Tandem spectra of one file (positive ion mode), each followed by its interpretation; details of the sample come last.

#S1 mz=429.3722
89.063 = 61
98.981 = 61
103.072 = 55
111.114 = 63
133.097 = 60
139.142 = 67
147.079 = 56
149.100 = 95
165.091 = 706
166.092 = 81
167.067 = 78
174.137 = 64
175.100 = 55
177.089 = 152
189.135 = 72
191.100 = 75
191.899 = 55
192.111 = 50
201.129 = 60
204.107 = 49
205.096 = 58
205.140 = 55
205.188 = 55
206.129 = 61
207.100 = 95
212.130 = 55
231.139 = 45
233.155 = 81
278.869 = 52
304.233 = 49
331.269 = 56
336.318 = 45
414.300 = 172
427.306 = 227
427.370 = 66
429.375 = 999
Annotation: Ion formula probably C29H49O2+. Eluted at 9.1 min.

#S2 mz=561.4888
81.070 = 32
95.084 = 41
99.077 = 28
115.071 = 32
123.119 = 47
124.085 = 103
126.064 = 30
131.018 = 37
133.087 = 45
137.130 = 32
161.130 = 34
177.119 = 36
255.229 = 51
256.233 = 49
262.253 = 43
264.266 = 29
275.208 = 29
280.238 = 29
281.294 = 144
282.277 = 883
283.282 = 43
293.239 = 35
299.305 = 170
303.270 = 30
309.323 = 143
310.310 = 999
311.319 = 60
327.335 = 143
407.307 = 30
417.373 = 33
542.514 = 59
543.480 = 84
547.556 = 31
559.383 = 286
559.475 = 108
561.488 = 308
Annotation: Ion formula probably C36H65O4+. This scan alone may not settle the call. Much of the strong signal is not assigned to this ion. Eluted at 9.1 min.

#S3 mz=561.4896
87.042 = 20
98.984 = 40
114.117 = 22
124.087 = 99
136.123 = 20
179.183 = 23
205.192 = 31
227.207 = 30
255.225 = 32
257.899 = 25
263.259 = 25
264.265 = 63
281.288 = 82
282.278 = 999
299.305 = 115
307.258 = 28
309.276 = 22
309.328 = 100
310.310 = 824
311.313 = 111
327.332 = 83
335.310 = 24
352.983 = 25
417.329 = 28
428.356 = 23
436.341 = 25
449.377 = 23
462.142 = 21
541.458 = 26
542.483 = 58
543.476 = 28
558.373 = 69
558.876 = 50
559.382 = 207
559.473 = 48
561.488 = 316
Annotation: Ion formula probably C36H65O4+. This scan alone may not settle the call. Much of the strong signal is not assigned to this ion. Eluted at 9.1 min.

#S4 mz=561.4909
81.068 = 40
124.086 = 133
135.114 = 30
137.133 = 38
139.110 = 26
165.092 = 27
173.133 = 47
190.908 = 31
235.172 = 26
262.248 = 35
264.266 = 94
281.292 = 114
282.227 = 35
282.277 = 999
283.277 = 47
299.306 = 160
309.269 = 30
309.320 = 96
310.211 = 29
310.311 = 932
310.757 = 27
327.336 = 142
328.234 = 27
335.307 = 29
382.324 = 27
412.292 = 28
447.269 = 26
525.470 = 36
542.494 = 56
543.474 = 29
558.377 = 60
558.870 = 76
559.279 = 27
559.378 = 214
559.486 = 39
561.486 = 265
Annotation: Ion formula probably C36H65O4+. This scan alone may not settle the call. Much of the strong signal is not assigned to this ion. Eluted at 9.1 min.

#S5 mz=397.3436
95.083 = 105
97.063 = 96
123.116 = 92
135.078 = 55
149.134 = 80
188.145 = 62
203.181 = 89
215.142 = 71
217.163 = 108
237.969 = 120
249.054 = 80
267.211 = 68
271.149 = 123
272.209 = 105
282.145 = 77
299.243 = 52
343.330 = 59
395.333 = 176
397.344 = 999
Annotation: Ion formula C28H45O+; adduct and structure open. This scan alone may not settle the call. Eluted at 9.1 min.

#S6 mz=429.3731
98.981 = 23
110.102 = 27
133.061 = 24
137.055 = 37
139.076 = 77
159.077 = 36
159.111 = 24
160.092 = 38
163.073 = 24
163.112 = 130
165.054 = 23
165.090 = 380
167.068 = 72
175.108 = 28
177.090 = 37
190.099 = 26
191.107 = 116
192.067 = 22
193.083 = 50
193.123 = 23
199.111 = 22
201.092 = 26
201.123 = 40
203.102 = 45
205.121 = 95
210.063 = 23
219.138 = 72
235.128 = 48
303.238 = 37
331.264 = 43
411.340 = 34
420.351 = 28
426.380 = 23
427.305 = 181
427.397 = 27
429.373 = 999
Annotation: Ion formula C29H49O2+; adduct and structure open. This scan alone may not settle the call. Eluted at 9.1 min.
Peak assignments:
- 139.076: C8H11O2+
- 163.073: C10H11O2+
- 163.112: C11H15O+
- 165.090: C10H13O2+
- 177.090: C11H13O2+
- 191.107: C12H15O2+
- 199.111: C14H15O+
- 205.121: C13H17O2+
- 219.138: C14H19O2+
- 331.264: C22H35O2+ (C7H14 lost)
- 429.373: precursor

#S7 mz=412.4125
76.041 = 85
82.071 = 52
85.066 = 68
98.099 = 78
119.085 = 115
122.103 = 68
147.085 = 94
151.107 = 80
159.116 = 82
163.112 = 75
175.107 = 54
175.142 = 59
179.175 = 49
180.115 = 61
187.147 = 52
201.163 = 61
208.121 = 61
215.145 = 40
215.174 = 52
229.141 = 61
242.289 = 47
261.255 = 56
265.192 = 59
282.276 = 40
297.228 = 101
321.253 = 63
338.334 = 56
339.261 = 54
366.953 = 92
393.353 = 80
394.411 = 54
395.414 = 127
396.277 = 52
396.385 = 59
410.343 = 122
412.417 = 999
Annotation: Ion formula probably C26H54NO2+. This scan alone may not settle the call. Eluted at 9.1 min.

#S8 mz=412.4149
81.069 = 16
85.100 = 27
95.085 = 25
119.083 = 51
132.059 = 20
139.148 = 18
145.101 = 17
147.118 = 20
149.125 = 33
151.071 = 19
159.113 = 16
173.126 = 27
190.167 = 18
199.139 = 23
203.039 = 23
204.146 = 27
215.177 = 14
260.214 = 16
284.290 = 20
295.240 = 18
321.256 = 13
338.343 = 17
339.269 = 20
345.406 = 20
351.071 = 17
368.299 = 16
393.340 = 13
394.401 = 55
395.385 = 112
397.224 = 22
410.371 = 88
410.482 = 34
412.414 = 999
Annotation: Ion formula probably C26H54NO2+. Eluted at 9.2 min.

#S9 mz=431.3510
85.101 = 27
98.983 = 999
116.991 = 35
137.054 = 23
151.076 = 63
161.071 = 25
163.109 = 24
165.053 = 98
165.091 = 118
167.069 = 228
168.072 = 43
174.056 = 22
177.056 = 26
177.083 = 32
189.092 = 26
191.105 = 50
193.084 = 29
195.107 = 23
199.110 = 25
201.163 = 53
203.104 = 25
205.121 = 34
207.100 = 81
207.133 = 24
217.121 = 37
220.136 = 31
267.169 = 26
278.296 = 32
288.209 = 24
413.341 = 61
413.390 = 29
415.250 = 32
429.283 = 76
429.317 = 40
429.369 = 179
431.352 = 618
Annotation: Ion formula probably C28H47O3+. This scan alone may not settle the call. Much of the strong signal is not assigned to this ion. Eluted at 9.2 min.

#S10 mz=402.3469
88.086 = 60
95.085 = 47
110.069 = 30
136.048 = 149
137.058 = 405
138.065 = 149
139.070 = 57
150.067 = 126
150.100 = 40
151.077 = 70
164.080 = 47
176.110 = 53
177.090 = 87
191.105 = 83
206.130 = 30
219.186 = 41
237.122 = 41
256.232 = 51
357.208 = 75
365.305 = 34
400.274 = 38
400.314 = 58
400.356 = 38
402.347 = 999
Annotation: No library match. No formula scored well. Low-mass fragments fit 95.085 C7H11+, 88.086 C3H10N3+. Eluted at 9.2 min.

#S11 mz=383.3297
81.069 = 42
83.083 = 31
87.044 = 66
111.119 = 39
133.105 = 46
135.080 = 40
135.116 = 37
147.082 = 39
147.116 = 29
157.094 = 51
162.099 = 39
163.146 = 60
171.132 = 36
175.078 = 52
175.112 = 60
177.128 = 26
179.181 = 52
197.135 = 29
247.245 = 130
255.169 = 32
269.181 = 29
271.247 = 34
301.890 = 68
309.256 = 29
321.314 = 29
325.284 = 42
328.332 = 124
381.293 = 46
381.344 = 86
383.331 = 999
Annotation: Ion formula probably C27H43O+. This scan alone may not settle the call. Eluted at 9.2 min.

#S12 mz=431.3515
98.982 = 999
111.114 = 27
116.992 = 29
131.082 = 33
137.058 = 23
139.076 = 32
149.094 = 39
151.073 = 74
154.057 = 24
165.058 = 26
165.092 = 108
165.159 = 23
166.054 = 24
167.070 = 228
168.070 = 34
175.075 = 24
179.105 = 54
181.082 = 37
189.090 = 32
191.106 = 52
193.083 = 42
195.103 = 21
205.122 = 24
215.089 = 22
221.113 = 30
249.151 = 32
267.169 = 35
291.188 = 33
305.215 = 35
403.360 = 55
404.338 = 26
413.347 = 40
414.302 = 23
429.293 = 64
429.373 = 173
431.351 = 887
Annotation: Ion formula probably C28H47O3+. This scan alone may not settle the call. Eluted at 9.2 min.

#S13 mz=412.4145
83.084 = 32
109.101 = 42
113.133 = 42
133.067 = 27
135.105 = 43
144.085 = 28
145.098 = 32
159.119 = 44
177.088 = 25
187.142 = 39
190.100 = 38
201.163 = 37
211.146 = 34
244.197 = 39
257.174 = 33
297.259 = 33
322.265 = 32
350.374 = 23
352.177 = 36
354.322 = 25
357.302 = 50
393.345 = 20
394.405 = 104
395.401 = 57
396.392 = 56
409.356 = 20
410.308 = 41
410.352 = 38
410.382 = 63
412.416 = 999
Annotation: Ion formula probably C26H54NO2+. Eluted at 9.2 min.

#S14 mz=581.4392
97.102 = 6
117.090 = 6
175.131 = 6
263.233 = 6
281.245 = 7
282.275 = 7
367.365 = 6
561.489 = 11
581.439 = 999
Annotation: Ion formula probably C32H62NaO7+. This scan alone may not settle the call. Eluted at 9.2 min.
Structure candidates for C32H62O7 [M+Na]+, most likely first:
- CCCCCCCCCCCC(=O)OCCOCCOCCOCCOC(=O)CCCCCCCCCCC, p=0.26
- not listed, p=0.74
Peak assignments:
- 97.102: C7H13+
- 117.090: C6H13O2+
- 175.131: C9H19O3+
- 581.439: precursor

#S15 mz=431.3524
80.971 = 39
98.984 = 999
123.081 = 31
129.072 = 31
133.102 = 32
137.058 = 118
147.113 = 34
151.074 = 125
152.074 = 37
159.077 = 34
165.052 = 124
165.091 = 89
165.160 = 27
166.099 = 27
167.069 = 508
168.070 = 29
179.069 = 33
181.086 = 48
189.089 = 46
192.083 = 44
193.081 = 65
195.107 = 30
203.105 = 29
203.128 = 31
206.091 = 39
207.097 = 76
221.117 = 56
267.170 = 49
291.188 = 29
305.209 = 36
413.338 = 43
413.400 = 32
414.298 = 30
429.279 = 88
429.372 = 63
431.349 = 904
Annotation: Ion formula probably C28H47O3+. This scan alone may not settle the call. Eluted at 9.2 min.

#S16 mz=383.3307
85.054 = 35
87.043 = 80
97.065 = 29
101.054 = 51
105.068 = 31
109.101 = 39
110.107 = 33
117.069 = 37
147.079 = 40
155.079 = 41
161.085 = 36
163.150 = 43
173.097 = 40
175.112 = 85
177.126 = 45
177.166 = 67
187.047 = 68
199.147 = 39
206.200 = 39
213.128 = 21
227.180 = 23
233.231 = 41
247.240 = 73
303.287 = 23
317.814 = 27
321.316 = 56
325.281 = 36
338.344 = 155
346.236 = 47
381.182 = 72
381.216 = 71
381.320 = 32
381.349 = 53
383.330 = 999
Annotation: Ion formula C27H43O+; adduct and structure open. This scan alone may not settle the call. Eluted at 9.2 min.

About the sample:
Organism: Homo sapiens
Mass spectrometer: maXis
Study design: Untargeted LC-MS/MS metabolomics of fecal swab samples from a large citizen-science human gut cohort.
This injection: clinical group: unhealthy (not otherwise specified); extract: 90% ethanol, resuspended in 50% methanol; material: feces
Study: AmericanGut3K dataset
Keywords: Fecal
